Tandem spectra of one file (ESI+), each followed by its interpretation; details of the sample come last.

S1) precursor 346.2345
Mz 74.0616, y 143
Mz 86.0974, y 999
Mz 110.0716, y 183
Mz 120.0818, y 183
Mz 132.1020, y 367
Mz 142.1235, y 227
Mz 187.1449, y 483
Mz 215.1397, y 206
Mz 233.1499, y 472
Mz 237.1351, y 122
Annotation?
[M+H]+ of C16H31N3O5; a weak lead is Thr-Leu-Ile, CCC(C)C(NC(=O)C(CC(C)C)NC(=O)C(N)C(C)O)C(=O)O or something close to it. Class: Polypeptides. Observed at 3.3 min.
Peaks: 74.0616 C3H8NO+; 86.0974 C5H12N+; 110.0716 C5H8N3+; 120.0818 C8H10N+; 132.1020 C6H14NO2+; 142.1235 C8H16NO+; 187.1449 C9H19N2O2+; 215.1397 C10H19N2O3+; 233.1499 C10H21N2O4+

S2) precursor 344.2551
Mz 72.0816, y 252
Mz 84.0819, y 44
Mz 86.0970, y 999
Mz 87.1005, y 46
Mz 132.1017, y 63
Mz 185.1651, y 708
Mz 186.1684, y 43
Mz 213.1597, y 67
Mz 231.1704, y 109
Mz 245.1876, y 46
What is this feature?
[M+H]+ of C17H33N3O4; a weak lead is Val-Leu-Ile, CCC(C)C(NC(=O)C(CC(C)C)NC(=O)C(N)C(C)C)C(=O)O or something close to it. Class: Polypeptides. Observed at 3.4 min.
Chance of each structure for C17H33N3O4 [M+H]+: 6% Val-Ile-Ile, CCC(C)C(NC(=O)C(NC(=O)C(N)C(C)C)C(C)CC)C(=O)O; 4% Val-Ile-Leu, CCC(C)C(NC(=O)C(N)C(C)C)C(=O)NC(CC(C)C)C(=O)O; 3% Val-Leu-Ile, CCC(C)C(NC(=O)C(CC(C)C)NC(=O)C(N)C(C)C)C(=O)O; 87% something else
Peaks: 72.0816 C4H10N+; 84.0819 C5H10N+; 86.0970 C5H12N+; 132.1017 C6H14NO2+; 185.1651 C10H21N2O+; 213.1597 C11H21N2O2+; 231.1704 C11H23N2O3+; 245.1876 C12H25N2O3+

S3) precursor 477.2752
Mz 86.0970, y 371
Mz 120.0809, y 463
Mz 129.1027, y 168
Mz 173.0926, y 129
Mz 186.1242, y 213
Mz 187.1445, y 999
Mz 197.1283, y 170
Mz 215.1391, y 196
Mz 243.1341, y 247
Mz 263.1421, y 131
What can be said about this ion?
Likely formula C24H36N4O6 ([M+H]+, ion C24H37N4O6+). Observed at 3.4 min.
Chance of each structure for C24H36N4O6 [M+H]+: 10% CC(C)CC(NC(=O)C(N)C(C)O)C(=O)NC(Cc1ccccc1)C(=O)N1CCCC1C(=O)O (in silico); 8% CCC(C)C(NC(=O)C(N)C(C)O)C(=O)NC(Cc1ccccc1)C(=O)N1CCCC1C(=O)O (in silico); 82% something else
Peaks: 86.0970 C5H12N+; 120.0809 C8H10N+; 129.1027 C6H13N2O+; 173.0926 C7H13N2O3+; 186.1242 C8H16N3O2+; 187.1445 C9H19N2O2+; 197.1283 C10H17N2O2+; 215.1391 C10H19N2O3+; 243.1341 C11H19N2O4+; 263.1421 C14H19N2O3+

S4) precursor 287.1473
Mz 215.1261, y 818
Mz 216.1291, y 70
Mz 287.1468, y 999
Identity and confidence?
Likely formula C12H24O6 ([M+Na]+, ion C12H24NaO6+). Class: Carboxylic acids and derivatives. Observed at 3.5 min.
Chance of each structure for C12H24O6 [M+Na]+: 10% 3-[2-[2-(2-propoxyethoxy)ethoxy]ethoxy]propanoic acid, CCCOCCOCCOCCOCCC(=O)O; 3% CC(O)COC(C)COC(C)COC(C)C(=O)O (in silico); 87% something else
Peaks: 215.1261 C9H20NaO4+; 287.1468 precursor

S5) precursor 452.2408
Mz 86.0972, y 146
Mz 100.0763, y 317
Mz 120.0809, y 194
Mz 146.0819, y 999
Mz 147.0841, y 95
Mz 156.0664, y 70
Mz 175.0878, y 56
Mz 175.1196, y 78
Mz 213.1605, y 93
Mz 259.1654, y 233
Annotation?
Likely formula C22H33N3O7 ([M+H]+, ion C22H34N3O7+). Class: Carboxylic acids and derivatives. This scan alone may not settle the call. Observed at 3.5 min.
Peaks: 86.0972 C5H12N+; 100.0763 C5H10NO+; 120.0809 C8H10N+; 146.0819 C6H12NO3+; 156.0664 C7H10NO3+; 175.0878 C10H11N2O+; 213.1605 C11H21N2O2+; 259.1654 C12H23N2O4+

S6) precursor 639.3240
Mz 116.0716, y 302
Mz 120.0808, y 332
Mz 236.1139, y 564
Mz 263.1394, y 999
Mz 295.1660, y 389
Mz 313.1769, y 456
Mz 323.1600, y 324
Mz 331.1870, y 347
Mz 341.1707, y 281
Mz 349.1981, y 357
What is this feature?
Tentative composition C30H47N4O11+. Observed at 3.5 min.
Chance of each structure for C30H46N4O11 [M+H]+: 14% CC(C)CC(NC(=O)C(NCC(=O)C(O)C(O)C(O)CO)C(C)O)C(=O)NC(Cc1ccccc1)C(=O)N1CCCC1C(=O)O (in silico); 86% something else
Peaks: 116.0716 C5H10NO2+; 120.0808 C8H10N+; 236.1139 C9H18NO6+; 263.1394 C14H19N2O3+; 295.1660 C15H23N2O4+; 313.1769 C15H25N2O5+; 331.1870 C15H27N2O6+

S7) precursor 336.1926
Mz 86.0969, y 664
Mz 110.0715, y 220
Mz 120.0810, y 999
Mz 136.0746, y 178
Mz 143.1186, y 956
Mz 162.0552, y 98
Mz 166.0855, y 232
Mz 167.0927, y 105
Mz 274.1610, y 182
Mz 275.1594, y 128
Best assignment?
Tentative composition C17H26N3O4+. Observed at 3.5 min.
Chance of each structure for C17H25N3O4 [M+H]+: 23% Gly-Leu-Phe, CC(C)CC(NC(=O)CN)C(=O)NC(Cc1ccccc1)C(=O)O; 12% Leu-Gly-Phe, CC(C)CC(N)C(=O)NCC(=O)NC(Cc1ccccc1)C(=O)O; 6% Val-Ala-Phe, CC(NC(=O)C(N)C(C)C)C(=O)NC(Cc1ccccc1)C(=O)O; 3% Gly-Ile-Phe, CCC(C)C(NC(=O)CN)C(=O)NC(Cc1ccccc1)C(=O)O; 56% something else
Peaks: 86.0969 C5H12N+; 110.0715 C5H8N3+; 120.0810 C8H10N+; 143.1186 C7H15N2O+; 162.0552 C9H8NO2+

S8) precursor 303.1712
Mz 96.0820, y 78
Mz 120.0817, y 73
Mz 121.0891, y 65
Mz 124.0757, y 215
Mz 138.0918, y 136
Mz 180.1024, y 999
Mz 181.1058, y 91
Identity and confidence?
Tentative composition C17H23N2O3+. Observed at 3.6 min.
Peaks: 96.0820 C6H10N+; 120.0817 C8H10N+; 124.0757 C7H10NO+; 138.0918 C8H12NO+; 180.1024 C10H14NO2+

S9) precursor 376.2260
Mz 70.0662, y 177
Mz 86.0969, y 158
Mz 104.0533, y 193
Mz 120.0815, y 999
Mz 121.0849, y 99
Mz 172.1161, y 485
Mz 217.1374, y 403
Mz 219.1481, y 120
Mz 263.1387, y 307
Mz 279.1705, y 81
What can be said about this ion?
Tentative composition C17H34N3O4S+. This scan alone may not settle the call. Observed at 3.6 min.
Peaks: 70.0662 C4H8N+; 86.0969 C5H12N+; 104.0533 C4H10NS+; 120.0815 C8H10N+; 172.1161 C9H18NS+; 217.1374 C10H21N2OS+; 279.1705 C15H23N2O3+

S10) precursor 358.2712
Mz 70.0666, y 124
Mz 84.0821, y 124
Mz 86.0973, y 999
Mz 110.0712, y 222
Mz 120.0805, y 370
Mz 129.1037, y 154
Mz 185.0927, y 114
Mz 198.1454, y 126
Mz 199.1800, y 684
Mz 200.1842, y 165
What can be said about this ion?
[M+H]+ of C18H35N3O4; a weak lead is Leu-Leu-Ile, CCC(C)C(NC(=O)C(CC(C)C)NC(=O)C(N)CC(C)C)C(=O)O or something close to it. This scan alone may not settle the call. Observed at 3.7 min.
Chance of each structure for C18H35N3O4 [M+H]+: 12% Leu-leu-leu, CC(C)CC(N)C(=O)NC(CC(C)C)C(=O)NC(CC(C)C)C(=O)O; 3% Leu-Leu-Ile, CCC(C)C(NC(=O)C(CC(C)C)NC(=O)C(N)CC(C)C)C(=O)O; 3% Ile-Ile-Ile, CCC(C)C(N)C(=O)NC(C(=O)NC(C(=O)O)C(C)CC)C(C)CC; 82% something else
Peaks: 70.0666 C4H8N+; 84.0821 C5H10N+; 86.0973 C5H12N+; 110.0712 C5H8N3+; 120.0805 C8H10N+; 129.1037 C6H13N2O+; 185.0927 C8H13N2O3+; 199.1800 C11H23N2O+

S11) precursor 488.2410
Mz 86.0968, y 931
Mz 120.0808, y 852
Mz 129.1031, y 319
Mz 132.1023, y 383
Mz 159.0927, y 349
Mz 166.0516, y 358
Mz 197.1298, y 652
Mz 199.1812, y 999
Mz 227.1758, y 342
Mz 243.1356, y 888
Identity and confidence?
By mass alone: 120.0808 C8H10N+, 86.0968 C5H12N+. Often a marker: 120.0808 (phenylalanine immonium), 86.0968 (leucine or isoleucine immonium); isomers are possible. No formula scored well. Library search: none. Observed at 3.7 min.

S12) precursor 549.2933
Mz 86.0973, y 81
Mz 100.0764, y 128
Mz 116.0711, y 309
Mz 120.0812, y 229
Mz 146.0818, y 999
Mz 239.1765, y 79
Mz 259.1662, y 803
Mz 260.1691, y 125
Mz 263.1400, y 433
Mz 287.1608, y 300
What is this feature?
Tentative composition C27H41N4O8+. Observed at 3.7 min.
Peaks: 86.0973 C5H12N+; 100.0764 C5H10NO+; 116.0711 C5H10NO2+; 120.0812 C8H10N+; 146.0818 C6H12NO3+; 239.1765 C13H23N2O2+; 259.1662 C12H23N2O4+; 263.1400 C14H19N2O3+; 287.1608 C13H23N2O5+

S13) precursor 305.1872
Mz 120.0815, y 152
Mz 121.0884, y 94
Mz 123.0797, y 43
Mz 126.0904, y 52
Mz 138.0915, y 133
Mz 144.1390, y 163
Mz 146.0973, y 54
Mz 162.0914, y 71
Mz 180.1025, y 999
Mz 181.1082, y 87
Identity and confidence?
Tentative composition C17H25N2O3+. This scan alone may not settle the call. Observed at 3.7 min.
Peaks: 120.0815 C8H10N+; 138.0915 C8H12NO+; 144.1390 C8H18NO+; 146.0973 C10H12N+; 162.0914 C10H12NO+; 180.1025 C10H14NO2+

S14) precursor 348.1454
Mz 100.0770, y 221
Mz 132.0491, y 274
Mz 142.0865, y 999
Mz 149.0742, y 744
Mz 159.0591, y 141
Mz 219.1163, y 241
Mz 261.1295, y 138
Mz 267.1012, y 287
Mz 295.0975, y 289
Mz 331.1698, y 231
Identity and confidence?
Tentative composition C18H22NO6+. This scan alone may not settle the call. Observed at 3.9 min.

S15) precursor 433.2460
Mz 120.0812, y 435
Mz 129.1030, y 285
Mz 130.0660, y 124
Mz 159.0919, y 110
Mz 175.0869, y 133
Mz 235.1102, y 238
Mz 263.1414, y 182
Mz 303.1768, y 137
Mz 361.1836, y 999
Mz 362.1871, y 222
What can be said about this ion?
By mass alone: 159.0919 C10H11N2+, 130.0660 C9H8N+, 120.0812 C8H10N+. Often a marker: 120.0812 (phenylalanine immonium); isomers are possible. No formula scored well. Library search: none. Observed at 3.9 min.

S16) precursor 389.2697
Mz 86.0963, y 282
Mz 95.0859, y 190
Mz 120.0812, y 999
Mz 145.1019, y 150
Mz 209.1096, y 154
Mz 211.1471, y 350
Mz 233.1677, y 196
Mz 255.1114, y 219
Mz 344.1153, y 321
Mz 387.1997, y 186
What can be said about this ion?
By mass alone: 145.1019 C11H13+, 120.0812 C8H10N+, 95.0859 C7H11+, 86.0963 C5H12N+. Often a marker: 120.0812 (phenylalanine immonium), 86.0963 (leucine or isoleucine immonium); isomers are possible. No formula scored well. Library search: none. Observed at 4.0 min.

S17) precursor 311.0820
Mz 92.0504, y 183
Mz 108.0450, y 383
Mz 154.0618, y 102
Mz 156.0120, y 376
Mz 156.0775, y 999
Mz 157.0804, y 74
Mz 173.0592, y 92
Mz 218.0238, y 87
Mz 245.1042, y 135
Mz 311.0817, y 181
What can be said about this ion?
Likely Sulfadimethoxine, COc1cc(NS(=O)(=O)c2ccc(N)cc2)nc(OC)n1 (C12H14N4O4S, [M+H]+). Class: Benzene and substituted derivatives. Observed at 4.0 min.
Chance of each structure for C12H14N4O4S [M+H]+: 79% Sulfadimethoxine, COc1cc(NS(=O)(=O)c2ccc(N)cc2)nc(OC)n1; 9% sulphamoprine, COc1cc(OC)nc(NS(=O)(=O)c2ccc(N)cc2)n1; 5% Sulfadoxine, COc1ncnc(NS(=O)(=O)c2ccc(N)cc2)c1OC; 7% something else
Peaks: 92.0504 C6H6N+ from *c1ccc(N)cc1; 108.0450 C6H6NO+; 154.0618 C6H8N3O2+ from *Nc1cc(OC)nc(OC)n1; 156.0120 C6H6NO2S+ from *S(=O)(=O)c1ccc(N)cc1; 156.0775 C6H10N3O2+ from *Nc1cc(OC)nc(OC)n1; 218.0238 C6H8N3O4S+ from *S(=O)(=O)Nc1cc(OC)nc(OC)n1; 245.1042 C12H13N4O2+; 311.0817 precursor

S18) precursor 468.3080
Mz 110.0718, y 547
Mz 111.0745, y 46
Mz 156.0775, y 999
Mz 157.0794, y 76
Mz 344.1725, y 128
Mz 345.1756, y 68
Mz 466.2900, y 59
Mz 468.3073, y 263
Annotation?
Tentative composition C24H42N3O6+. Observed at 4.0 min.
Peaks: 110.0718 C5H8N3+; 156.0775 C6H10N3O2+; 468.3073 precursor

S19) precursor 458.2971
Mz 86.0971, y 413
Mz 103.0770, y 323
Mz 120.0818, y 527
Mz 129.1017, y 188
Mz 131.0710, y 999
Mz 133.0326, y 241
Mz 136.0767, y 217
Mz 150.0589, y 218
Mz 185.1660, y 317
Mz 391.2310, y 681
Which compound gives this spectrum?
Tentative composition C21H40N5O6+. This spectrum alone may not be enough to confirm it. Observed at 4.0 min.
Peaks: 86.0971 C5H12N+; 103.0770 C5H11O2+; 120.0818 C8H10N+; 131.0710 C6H11O3+; 136.0767 C8H10NO+; 185.1660 C10H21N2O+

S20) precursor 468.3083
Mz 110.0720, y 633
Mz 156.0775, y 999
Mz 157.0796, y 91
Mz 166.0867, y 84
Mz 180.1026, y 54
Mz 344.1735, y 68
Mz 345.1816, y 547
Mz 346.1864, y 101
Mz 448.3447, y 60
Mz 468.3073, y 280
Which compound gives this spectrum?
Likely formula C24H41N3O6 ([M+H]+, ion C24H42N3O6+). This scan alone may not settle the call. Observed at 4.1 min.
Peaks: 110.0720 C5H8N3+; 156.0775 C6H10N3O2+; 166.0867 C9H12NO2+; 180.1026 C10H14NO2+; 468.3073 precursor

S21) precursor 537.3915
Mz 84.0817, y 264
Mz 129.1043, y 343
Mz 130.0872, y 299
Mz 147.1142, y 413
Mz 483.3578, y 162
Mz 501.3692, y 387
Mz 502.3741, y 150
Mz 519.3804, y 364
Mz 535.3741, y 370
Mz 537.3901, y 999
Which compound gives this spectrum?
Likely formula C30H52N2O6 ([M+H]+, ion C30H53N2O6+). Class: Steroids and steroid derivatives. Observed at 4.1 min.
Peaks: 84.0817 C5H10N+; 130.0872 C6H12NO2+; 147.1142 C6H15N2O2+; 501.3692 C30H49N2O4+; 519.3804 C30H51N2O5+; 537.3901 precursor

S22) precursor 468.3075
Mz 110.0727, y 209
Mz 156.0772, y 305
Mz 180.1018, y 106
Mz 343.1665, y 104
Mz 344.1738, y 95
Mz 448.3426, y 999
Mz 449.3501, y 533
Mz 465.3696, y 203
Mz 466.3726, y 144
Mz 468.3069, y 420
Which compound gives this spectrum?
Tentative composition C24H42N3O6+. This scan alone may not settle the call. Much of the strong signal is not assigned to this ion. Observed at 4.1 min.

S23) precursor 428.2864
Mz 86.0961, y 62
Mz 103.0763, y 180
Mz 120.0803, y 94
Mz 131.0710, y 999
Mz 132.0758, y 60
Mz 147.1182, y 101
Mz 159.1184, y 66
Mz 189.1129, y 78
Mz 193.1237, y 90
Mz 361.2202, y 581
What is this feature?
Tentative composition C19H42NO9+. This ion alone may not settle the call. Observed at 4.2 min.
Peaks: 103.0763 C5H11O2+; 131.0710 C6H11O3+; 147.1182 C11H15+; 159.1184 C12H15+; 189.1129 C9H17O4+; 193.1237 C12H17O2+

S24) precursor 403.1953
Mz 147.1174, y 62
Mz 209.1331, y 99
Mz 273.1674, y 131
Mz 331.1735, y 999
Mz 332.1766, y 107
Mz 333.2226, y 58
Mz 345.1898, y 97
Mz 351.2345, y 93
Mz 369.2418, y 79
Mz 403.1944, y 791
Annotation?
Likely formula C17H32O9 ([M+Na]+, ion C17H32NaO9+). This scan alone may not settle the call. Observed at 4.2 min.
Chance of each structure for C17H32O9 [M+Na]+: 17% C=CCOCCOCCOCCOCCOCCOCCOCC(=O)O; 11% C=COCCOCCOCCOCCOCCOCCOCCC(=O)O; 3% C=CC(=O)OCCOCCOCCOCCOCCOCCOCCO; 69% something else
Peaks: 147.1174 C11H15+; 209.1331 C16H17+; 273.1674 C12H26NaO5+; 331.1735 C14H28NaO7+; 345.1898 C15H30NaO7+; 403.1944 precursor

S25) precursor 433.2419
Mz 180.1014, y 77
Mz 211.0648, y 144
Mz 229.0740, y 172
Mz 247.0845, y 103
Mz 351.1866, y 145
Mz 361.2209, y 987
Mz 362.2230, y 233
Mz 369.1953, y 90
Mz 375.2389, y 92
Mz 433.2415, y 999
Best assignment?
Tentative composition C19H38NaO9+. This scan alone may not settle the call. Observed at 4.2 min.
Chance of each structure for C19H38O9 [M+Na]+: 16% CCCCOCCOCCOCCOCCOCCOCCOCCC(=O)O; 84% something else
Peaks: 361.2209 C16H34NaO7+; 433.2415 precursor

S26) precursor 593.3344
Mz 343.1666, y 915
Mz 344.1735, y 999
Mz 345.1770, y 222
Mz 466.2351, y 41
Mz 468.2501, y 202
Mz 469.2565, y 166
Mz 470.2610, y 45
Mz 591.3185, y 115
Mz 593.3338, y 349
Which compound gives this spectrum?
Likely formula C33H44N4O6 ([M+H]+, ion C33H45N4O6+). Class: Tetrapyrroles and derivatives. Observed at 4.3 min.
Chance of each structure for C33H44N4O6 [M+H]+: 12% CCC1=C(C)C(=O)NC1CC1=NC(=Cc2[nH]c(CC3NC(=O)C(CC)C3C)c(C)c2CCC(=O)O)C(CCC(=O)O)=C1C (in silico); 4% CCC=C(C)C(Cc1[nH]c(C=C2N=C(CC3NC(=O)C(C)=C3CC)C(C)=C2CCC(=O)O)c(CCC(=O)O)c1C)NC=O; 84% something else
Peaks: 343.1666 C19H23N2O4+; 344.1735 C19H24N2O4+•; 466.2351 C26H32N3O5+; 468.2501 C26H34N3O5+; 469.2565 C26H35N3O5+•; 593.3338 precursor

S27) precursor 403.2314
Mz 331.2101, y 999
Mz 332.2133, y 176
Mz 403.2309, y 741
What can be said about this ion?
Likely formula C18H36O8 ([M+Na]+, ion C18H36NaO8+). Observed at 4.3 min.
Chance of each structure for C18H36O8 [M+Na]+: 30% CC(O)COC(C)COC(C)COC(C)COC(C)COCCC(=O)O; 12% CCC(C)COCCOCCOCCOCCOCCOCCC(=O)O; 3% CC(O)COC(C)COC(C)COC(C)COC(C)COC(C)C(=O)O (in silico); 55% something else
Peaks: 331.2101 C15H32NaO6+; 403.2309 precursor

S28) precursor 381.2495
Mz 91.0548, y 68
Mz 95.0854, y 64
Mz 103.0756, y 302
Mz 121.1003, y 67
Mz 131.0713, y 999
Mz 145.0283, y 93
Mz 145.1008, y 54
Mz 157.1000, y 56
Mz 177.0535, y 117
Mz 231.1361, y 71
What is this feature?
Likely formula C18H36O8 ([M+H]+, ion C18H37O8+). This ion alone may not settle the call. Observed at 4.4 min.
Peaks: 91.0548 C7H7+; 95.0854 C7H11+; 103.0756 C5H11O2+; 131.0713 C6H11O3+; 145.0283 C9H5O2+; 145.1008 C11H13+

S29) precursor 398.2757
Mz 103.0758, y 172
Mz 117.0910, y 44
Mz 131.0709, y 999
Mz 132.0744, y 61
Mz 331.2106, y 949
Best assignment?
Likely formula C18H36O8 ([M+NH4]+, ion C18H40NO8+). This ion alone may not settle the call. Observed at 4.4 min.
Peaks: 103.0758 C5H11O2+; 117.0910 C6H13O2+; 131.0709 C6H11O3+

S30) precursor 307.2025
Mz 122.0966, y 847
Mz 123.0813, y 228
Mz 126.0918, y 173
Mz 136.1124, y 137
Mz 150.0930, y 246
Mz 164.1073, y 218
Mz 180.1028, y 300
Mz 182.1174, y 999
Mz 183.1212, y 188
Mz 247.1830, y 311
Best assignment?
Candidate ion formulas, none certain: C17H27N2O3+ (score 0.57, explains 69%). The first would be C17H26N2O3 as [M+H]+. Assuming C17H27N2O3+: assigned ions: 247.1830 C15H23N2O+, 182.1174 C10H16NO2+, 180.1028 C10H14NO2+, 164.1073 C10H14NO+, 150.0930 C9H12NO+, 136.1124 C9H14N+, 126.0918 C7H12NO+, 123.0813 C8H11O+, 122.0966 C8H12N+. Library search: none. Observed at 4.5 min.

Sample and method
Source: Mus musculus
Acquired on: maXis
Study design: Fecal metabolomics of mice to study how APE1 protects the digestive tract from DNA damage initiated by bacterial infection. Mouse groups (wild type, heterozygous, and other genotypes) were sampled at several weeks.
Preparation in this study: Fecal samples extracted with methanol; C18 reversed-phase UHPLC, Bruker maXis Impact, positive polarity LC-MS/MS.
Extract: methanol
Method: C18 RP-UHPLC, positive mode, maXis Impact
Material: feces
Dataset: SEED Mouse Fecal
MassIVE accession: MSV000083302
